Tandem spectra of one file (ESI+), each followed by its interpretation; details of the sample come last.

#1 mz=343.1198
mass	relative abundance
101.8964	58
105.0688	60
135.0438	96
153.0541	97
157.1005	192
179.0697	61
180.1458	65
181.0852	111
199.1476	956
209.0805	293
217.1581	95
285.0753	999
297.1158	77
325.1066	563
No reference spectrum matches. No formula scored well. Small ions: 157.1005 C12H13+, 153.0541 C8H9O3+. Observed at 745 s.

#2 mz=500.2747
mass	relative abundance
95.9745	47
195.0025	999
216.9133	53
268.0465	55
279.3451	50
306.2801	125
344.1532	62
Tentative composition C23H44NNaO7P+. Estimated probability 0.63. Observed at 739 s.
Fragment ions: 195.0025: C3H9NaO6P+
Candidates for C23H44NO7P [M+Na]+, with the chance of each: GP-NAE 18:2, CCCCCC=CCC=CCCCCCCCC(=O)NCCOP(=O)(O)OCC(O)CO (29%) | not listed (71%)

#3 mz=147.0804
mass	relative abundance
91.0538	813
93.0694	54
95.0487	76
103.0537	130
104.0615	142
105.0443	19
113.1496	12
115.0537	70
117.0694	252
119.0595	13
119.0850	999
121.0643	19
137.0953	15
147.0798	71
Tentatively 2,4,6-trimethylbenzoic acid, Cc1cc(C)c(C(=O)O)c(C)c1 (C10H12O2, [M+H-H2O]+). Likely class: Benzene and substituted derivatives. Estimated probability 0.53. Observed at 756 s.
Fragment ions: 147.0798: C10H11O+ precursor | 119.0850: C9H11+ loss of CO | 117.0694: C9H9+ loss of CH2O | 115.0537: C9H7+ loss of CH4O | 104.0615: C8H8+• | 103.0537: C8H7+ loss of C2H4O | 95.0487: C6H7O+ loss of C4H4 | 93.0694: C7H9+ loss of C3H2O | 91.0538: C7H7+ loss of C3H4O
Candidates for C10H12O2 [M+H-H2O]+, with the chance of each: 2,4,6-trimethylbenzoic acid, Cc1cc(C)c(C(=O)O)c(C)c1 (53%) | not listed (47%)

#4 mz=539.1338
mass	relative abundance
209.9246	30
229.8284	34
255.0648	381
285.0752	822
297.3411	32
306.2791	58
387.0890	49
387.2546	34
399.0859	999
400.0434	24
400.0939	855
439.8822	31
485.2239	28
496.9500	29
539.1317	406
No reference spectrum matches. Ranked ion formulas (unconfirmed): C31H23O9+, score 0.82. If right, neutral C31H22O9, [M+H]+. If C31H23O9+: fragments: 399.0859 C24H15O6+, 285.0752 C16H13O5+, 255.0648 C15H11O4+. Observed at 744 s.

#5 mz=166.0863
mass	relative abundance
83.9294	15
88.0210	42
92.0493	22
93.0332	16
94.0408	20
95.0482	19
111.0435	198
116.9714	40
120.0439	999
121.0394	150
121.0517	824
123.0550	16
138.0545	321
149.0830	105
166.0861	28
Tentatively (NE)-N-[(4-ethoxyphenyl)methylidene]hydroxylamine, CCOc1ccc(C=NO)cc1 (C9H11NO2, [M+H]+). Estimated probability 0.68. Observed at 738 s.
Fragment ions: 166.0861: C9H12NO2+ precursor | 149.0830: C9H11NO+• | 138.0545: C7H8NO2+ loss of C2H4 | 121.0517: C7H7NO+• | 120.0439: C7H6NO+ loss of C2H6O | 111.0435: C6H7O2+ loss of C3H5N
Candidates for C9H11NO2 [M+H]+, with the chance of each: (NE)-N-[(4-ethoxyphenyl)methylidene]hydroxylamine, CCOc1ccc(C=NO)cc1 (68%) | 4-(1-oxidoazetidin-1-ium-1-yl)phenol, [O-][N+]1(c2ccc(O)cc2)CCC1 (5%) | not listed (27%)

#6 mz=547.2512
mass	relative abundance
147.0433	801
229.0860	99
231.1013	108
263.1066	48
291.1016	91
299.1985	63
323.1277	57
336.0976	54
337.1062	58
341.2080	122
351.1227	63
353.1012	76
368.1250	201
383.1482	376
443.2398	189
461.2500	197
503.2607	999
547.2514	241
Likely formula C27H40O10 ([M+Na]+, ion C27H40NaO10+). Estimated probability 0.87. Observed at 729 s.
Fragment ions: 547.2514: C27H40NaO10+ precursor | 503.2607: C26H40NaO8+ loss of CO2 | 461.2500: C24H38NaO7+ loss of C3H2O3 | 443.2398: C24H36NaO6+ | 341.2080: C20H30NaO3+ | 263.1066: C18H15O2+ | 231.1013: C14H15O3+ | 229.0860: C14H13O3+ | 147.0433: C9H7O2+

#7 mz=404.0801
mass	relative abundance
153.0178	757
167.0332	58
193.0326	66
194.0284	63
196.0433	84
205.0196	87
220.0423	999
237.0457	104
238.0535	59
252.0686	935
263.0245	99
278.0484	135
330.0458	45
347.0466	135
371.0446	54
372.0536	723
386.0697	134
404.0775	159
Likely formula C19H17NO7S ([M+H]+, ion C19H18NO7S+). Estimated probability 0.86. Observed at 748 s.
Fragment ions: 404.0775: C19H18NO7S+ precursor | 252.0686: C12H14NO3S+ | 220.0423: C11H10NO2S+ | 194.0284: C5H8NO7+ | 167.0332: C8H7O4+ | 153.0178: C7H5O4+

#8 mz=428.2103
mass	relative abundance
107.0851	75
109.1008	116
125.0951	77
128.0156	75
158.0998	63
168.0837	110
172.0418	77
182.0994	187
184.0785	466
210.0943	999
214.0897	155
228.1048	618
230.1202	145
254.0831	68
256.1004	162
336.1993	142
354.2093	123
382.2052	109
Tentative composition C21H34NO6S+. Estimated probability 0.74. Observed at 731 s.
Fragment ions: 354.2093: C19H32NO3S+ loss of C2H2O3 | 254.0831: C12H16NO3S+ | 230.1202: C11H20NO2S+ | 228.1048: C11H18NO2S+ | 214.0897: C10H16NO2S+ | 210.0943: C11H16NOS+ | 184.0785: C9H14NOS+ | 182.0994: C10H16NS+ | 172.0418: C7H10NO2S+ | 168.0837: C9H14NS+ | 158.0998: C8H16NS+ | 128.0156: C5H6NOS+ | 125.0951: C8H13O+ | 109.1008: C8H13+ | 107.0851: C8H11+

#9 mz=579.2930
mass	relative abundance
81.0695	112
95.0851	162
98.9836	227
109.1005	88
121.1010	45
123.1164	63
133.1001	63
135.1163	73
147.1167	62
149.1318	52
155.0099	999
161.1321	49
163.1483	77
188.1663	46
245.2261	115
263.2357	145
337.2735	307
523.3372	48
Tentative composition C27H48O11P+. Likely class: Glycerophospholipids. Estimated probability 0.81. Observed at 758 s.
Fragment ions: 337.2735: C21H37O3+ | 263.2357: C18H31O+ | 245.2261: C18H29+ | 163.1483: C12H19+ | 161.1321: C12H17+ | 155.0099: C3H8O5P+ | 149.1318: C11H17+ | 147.1167: C11H15+ | 135.1163: C10H15+ | 133.1001: C10H13+ | 123.1164: C9H15+ | 121.1010: C9H13+ | 109.1005: C8H13+ | 98.9836: H4O4P+ | 95.0851: C7H11+ | 81.0695: C6H9+

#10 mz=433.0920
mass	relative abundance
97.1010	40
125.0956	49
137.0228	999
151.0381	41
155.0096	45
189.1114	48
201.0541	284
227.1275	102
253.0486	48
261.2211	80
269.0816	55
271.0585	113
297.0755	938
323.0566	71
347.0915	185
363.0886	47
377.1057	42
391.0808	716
Likely formula C24H16O8 ([M+H]+, ion C24H17O8+). Estimated probability 0.84. Observed at 736 s.
Fragment ions: 391.0808: C22H15O7+ loss of C2H2O | 297.0755: C17H13O5+ | 271.0585: C15H11O5+ | 253.0486: C15H9O4+ | 201.0541: C12H9O3+ | 151.0381: C8H7O3+ | 137.0228: C7H5O3+

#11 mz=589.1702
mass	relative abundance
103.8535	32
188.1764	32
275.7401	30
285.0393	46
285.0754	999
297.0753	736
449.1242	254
Tentative composition C32H29O11+. Another ion of the same compound would help confirm this. Estimated probability 0.77. Observed at 744 s.
Fragment ions: 297.0753: C17H13O5+ | 285.0754: C16H13O5+ | 285.0393: C15H9O6+

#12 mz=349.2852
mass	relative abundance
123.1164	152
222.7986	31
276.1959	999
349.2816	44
Likely formula C21H36N2O2 ([M+H]+, ion C21H37N2O2+). Observed at 759 s.

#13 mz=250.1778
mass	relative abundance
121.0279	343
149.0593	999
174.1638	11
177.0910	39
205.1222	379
Composition C13H25NNaO2+; not identified further. Another ion of the same compound would help confirm this. Some main peaks are unassigned, so the spectrum may be mixed. Observed at 772 s.

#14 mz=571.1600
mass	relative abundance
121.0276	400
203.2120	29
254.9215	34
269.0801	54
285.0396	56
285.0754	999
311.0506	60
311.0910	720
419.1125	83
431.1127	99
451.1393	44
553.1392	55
Likely formula C32H26O10 ([M+H]+, ion C32H27O10+). Estimated probability 0.72. Observed at 747 s.
Fragment ions: 311.0910: C18H15O5+ | 285.0754: C16H13O5+ | 269.0801: C16H13O4+ | 121.0276: C7H5O2+

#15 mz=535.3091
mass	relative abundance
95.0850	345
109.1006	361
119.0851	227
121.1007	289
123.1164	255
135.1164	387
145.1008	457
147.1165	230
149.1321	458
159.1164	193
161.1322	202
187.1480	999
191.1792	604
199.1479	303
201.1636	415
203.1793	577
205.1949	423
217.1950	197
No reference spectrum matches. No formula scored well. Small ions: 161.1322 C12H17+, 159.1164 C12H15+, 149.1321 C11H17+, 147.1165 C11H15+, 145.1008 C11H13+, 135.1164 C10H15+, 123.1164 C9H15+, 121.1007 C9H13+, 119.0851 C9H11+, 109.1006 C8H13+, 95.0850 C7H11+. Observed at 747 s.

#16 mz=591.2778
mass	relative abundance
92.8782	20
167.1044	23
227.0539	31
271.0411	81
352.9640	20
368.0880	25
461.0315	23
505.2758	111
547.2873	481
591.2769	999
Likely formula C29H44O11 ([M+Na]+, ion C29H44NaO11+). Estimated probability 0.86. Observed at 732 s.
Fragment ions: 591.2769: C29H44NaO11+ precursor | 547.2873: C28H44NaO9+ loss of CO2 | 505.2758: C26H42NaO8+ loss of C3H2O3 | 271.0411: C9H12NaO8+ | 227.0539: C10H11O6+ | 167.1044: C8H16NaO2+

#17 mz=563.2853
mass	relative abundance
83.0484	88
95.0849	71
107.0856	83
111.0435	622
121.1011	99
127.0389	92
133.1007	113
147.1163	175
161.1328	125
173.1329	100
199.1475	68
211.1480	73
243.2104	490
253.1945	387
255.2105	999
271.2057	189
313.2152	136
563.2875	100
Tentative composition C30H43O10+. Estimated probability 0.65. Observed at 747 s.
Fragment ions: 563.2875: C30H43O10+ precursor | 313.2152: C21H29O2+ | 255.2105: C19H27+ | 253.1945: C19H25+ | 243.2104: C18H27+ | 211.1480: C16H19+ | 199.1475: C15H19+ | 161.1328: C12H17+ | 147.1163: C11H15+ | 133.1007: C10H13+ | 127.0389: C6H7O3+ | 121.1011: C9H13+ | 111.0435: C6H7O2+ | 107.0856: C8H11+ | 95.0849: C7H11+ | 83.0484: C5H7O+

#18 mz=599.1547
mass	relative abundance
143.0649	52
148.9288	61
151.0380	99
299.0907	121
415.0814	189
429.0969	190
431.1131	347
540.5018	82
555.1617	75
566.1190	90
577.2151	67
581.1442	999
Likely formula C33H26O11 ([M+H]+, ion C33H27O11+). Observed at 742 s.

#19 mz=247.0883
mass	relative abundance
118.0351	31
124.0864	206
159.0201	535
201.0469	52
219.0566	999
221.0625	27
Tentatively ethyl diphenylphosphinate, CCOP(=O)(c1ccccc1)c1ccccc1 (C14H15O2P, [M+H]+). Estimated probability 0.54. Observed at 767 s.
Fragment ions: 219.0566: C12H12O2P+ loss of C2H4
Candidates for C14H15O2P [M+H]+, with the chance of each: ethyl diphenylphosphinate, CCOP(=O)(c1ccccc1)c1ccccc1 (54%) | not listed (46%)

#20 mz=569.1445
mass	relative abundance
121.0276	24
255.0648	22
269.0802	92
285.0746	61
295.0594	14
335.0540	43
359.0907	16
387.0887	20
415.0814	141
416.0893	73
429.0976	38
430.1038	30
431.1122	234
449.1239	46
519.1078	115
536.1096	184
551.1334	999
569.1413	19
Likely formula C32H24O10 ([M+H]+, ion C32H25O10+). Estimated probability 0.83. Observed at 733 s.
Fragment ions: 569.1413: C32H25O10+ precursor | 551.1334: C32H23O9+ loss of H2O | 536.1096: C31H20O9+• | 431.1122: C25H19O7+ | 335.0540: C19H11O6+ | 285.0746: C16H13O5+ | 269.0802: C16H13O4+

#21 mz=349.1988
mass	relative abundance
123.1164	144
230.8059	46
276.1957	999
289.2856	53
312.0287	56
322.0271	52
Composition C18H30NaO5+; not identified further. Another ion of the same compound would help confirm this. Observed at 760 s.

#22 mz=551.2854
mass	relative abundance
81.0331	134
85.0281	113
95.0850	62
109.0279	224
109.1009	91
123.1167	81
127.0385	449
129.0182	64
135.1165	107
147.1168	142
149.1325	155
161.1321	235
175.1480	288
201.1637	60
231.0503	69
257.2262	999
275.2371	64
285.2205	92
Tentatively C=C1CC23CCC4C(C)(C(=O)OC5OC(COC(=O)CC(=O)O)C(O)C(O)C5O)CCCC4(C)C2CCC1C3 or a related isomer (C29H42O10, [M+H]+). Estimated probability 0.50. Observed at 733 s.
Fragment ions: 285.2205: C20H29O+ | 257.2262: C19H29+ | 201.1637: C15H21+ | 175.1480: C13H19+ | 161.1321: C12H17+ | 149.1325: C11H17+ | 147.1168: C11H15+ | 135.1165: C10H15+ | 129.0182: C5H5O4+ | 127.0385: C6H7O3+ | 123.1167: C9H15+ | 109.1009: C8H13+ | 109.0279: C6H5O2+ | 95.0850: C7H11+ | 85.0281: C4H5O2+ | 81.0331: C5H5O+
Candidates for C29H42O10 [M+H]+, with the chance of each: C=C1CC23CCC4C(C)(C(=O)OC5OC(COC(=O)CC(=O)O)C(O)C(O)C5O)CCCC4(C)C2CCC1C3 (28%) | C=C1CC23CCC4C(C)(C(=O)OC5OC(CO)C(O)C(O)C5OC(=O)CC(=O)O)CCCC4(C)C2CCC1C3 (4%) | not listed (68%)

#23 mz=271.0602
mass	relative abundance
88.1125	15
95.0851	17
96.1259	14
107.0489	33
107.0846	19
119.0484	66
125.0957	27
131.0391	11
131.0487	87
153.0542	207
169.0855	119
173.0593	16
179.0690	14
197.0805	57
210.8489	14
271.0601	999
Tentative composition C15H11O5+. Observed at 763 s.

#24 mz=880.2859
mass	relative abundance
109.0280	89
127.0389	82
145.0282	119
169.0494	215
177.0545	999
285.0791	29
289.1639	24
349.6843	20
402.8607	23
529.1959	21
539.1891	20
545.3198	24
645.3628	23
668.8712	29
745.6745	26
Tentatively COc1cc(C=CC(=O)OCC2OC(COC(C)=O)(OC3OC(COC(C)=O)C(O)C(OC(C)=O)C3OC(C)=O)C(OC(=O)C=Cc3ccc(O)c(OC)c3)C2O)ccc1O or a related isomer (C40H46O21, [M+NH4]+). Estimated probability 0.53. Observed at 745 s.
Fragment ions: 177.0545: C10H9O3+ | 169.0494: C8H9O4+ | 145.0282: C9H5O2+ | 127.0389: C6H7O3+ | 109.0280: C6H5O2+
Candidates for C40H46O21 [M+NH4]+, with the chance of each: COc1cc(C=CC(=O)OCC2OC(COC(C)=O)(OC3OC(COC(C)=O)C(OC(C)=O)C(O)C3OC(C)=O)C(OC(=O)C=Cc3ccc(O)c(OC)c3)C2O)ccc1O (30%) | COc1cc(C=CC(=O)OCC2OC(COC(C)=O)(OC3OC(COC(C)=O)C(O)C(OC(C)=O)C3OC(C)=O)C(OC(=O)C=Cc3ccc(O)c(OC)c3)C2O)ccc1O (19%) | COc1cc(C=CC(=O)OCC2OC(COC(C)=O)(OC3OC(COC(C)=O)C(OC(C)=O)C(OC(C)=O)C3O)C(OC(=O)C=Cc3ccc(O)c(OC)c3)C2O)ccc1O (9%) | not listed (42%)

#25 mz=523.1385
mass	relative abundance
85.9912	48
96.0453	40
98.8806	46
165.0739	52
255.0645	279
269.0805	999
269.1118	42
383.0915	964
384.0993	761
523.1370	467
Tentative composition C31H23O8+. Observed at 763 s.

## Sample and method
Organism or sample type: Sorghum bicolor
Instrument: Orbitrap Fusion
Method: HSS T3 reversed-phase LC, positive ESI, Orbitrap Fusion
Strain: accession PI29
Material: root
Dataset: Sorghum Root Metabolomics
Accession: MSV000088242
